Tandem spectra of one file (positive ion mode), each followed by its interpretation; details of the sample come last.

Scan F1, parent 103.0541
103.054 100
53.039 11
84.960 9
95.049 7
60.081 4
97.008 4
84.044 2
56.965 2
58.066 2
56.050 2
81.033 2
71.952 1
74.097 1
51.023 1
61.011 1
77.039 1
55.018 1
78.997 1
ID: Ion formula C8H7+; adduct and structure open. This scan alone may not settle the call. RT = 30 s

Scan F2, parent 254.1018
254.103 100 precursor
84.081 27 C5H10N+
208.060 24 C10H10NO4+ loss of C2H6O
101.060 21 C5H9O2+
87.044 19 C4H7O2+
153.066 18
195.113 11
168.066 10 C8H10NO3+ loss of C4H6O2
161.071 10
178.086 10 C10H12NO2+ loss of C2H4O3
110.071 10
70.065 9 C4H8N+
137.046 9
154.050 8 C7H8NO3+
155.081 8
55.055 8 C4H7+
237.123 7
236.129 7
190.122 7
125.070 6
126.055 6 C6H8NO2+
136.076 6 C8H10NO+
ID: Ion C12H16NO5+, likely [M+H]+ of C12H15NO5; structure open. This scan alone may not settle the call. (p = 0.70). RT = 26 s

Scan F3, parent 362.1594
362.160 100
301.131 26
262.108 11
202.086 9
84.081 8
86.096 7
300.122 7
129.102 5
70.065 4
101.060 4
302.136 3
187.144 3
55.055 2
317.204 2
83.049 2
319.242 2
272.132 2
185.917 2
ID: Formula candidates: C19H24NO6+ (63% of fragment height). If C19H24NO6+: fragment formulas: 262.108 C14H16NO4+, 202.086 C12H12NO2+, 101.060 C5H9O2+, 83.049 C5H7O+, 55.055 C4H7+. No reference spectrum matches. RT = 28 s

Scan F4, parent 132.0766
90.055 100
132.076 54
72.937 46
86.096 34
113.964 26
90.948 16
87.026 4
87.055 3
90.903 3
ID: Likely Creatine, CN(CC(=O)O)C(=N)N (C4H9N3O2, [M+H]+). RT = 27 s

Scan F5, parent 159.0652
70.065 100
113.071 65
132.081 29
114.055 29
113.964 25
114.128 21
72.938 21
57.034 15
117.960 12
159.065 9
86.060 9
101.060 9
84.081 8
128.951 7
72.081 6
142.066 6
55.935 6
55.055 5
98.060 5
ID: Small ions: 114.055 C5H8NO2+, 113.071 C5H9N2O+, 101.060 C5H9O2+, 98.060 C5H8NO+, 86.060 C4H8NO+, 57.034 C3H5O+. No confident formula. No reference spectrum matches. RT = 29 s

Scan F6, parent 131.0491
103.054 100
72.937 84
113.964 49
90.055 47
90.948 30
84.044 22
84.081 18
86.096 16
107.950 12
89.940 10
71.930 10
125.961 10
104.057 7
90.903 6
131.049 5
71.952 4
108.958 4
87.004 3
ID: Neutral losses: CO to 103.054. Small ions: 103.054 C8H7+, 84.081 C5H10N+. Often a marker: 84.081 (lysine or pipecolate immonium); isomers are possible. No confident formula. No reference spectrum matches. RT = 30 s

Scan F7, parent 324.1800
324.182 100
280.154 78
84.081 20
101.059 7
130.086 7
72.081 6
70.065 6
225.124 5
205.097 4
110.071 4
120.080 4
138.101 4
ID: Formula candidates: C17H26NO5+ (70% of fragment height). If C17H26NO5+: fragments: 280.154 C15H22NO4+, 130.086 C6H12NO2+, 120.080 C8H10N+, 101.059 C5H9O2+, 84.081 C5H10N+, 72.081 C4H10N+, 70.065 C4H8N+. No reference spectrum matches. RT = 30 s

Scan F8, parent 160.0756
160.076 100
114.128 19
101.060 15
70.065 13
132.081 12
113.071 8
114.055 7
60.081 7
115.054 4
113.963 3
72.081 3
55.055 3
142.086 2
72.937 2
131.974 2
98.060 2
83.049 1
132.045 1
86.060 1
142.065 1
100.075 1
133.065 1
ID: Ion C10H10NO+, likely [M+H]+ of C10H9NO; structure open. RT = 27 s

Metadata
Species: Rattus
Instrument: Q Exactive
Preparation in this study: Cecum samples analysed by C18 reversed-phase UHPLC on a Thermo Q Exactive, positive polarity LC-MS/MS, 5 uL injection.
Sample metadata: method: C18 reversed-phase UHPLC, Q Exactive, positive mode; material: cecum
Study: SEED - Rat Cecum
Tags: SEED, CMI, rat, cecum
Repository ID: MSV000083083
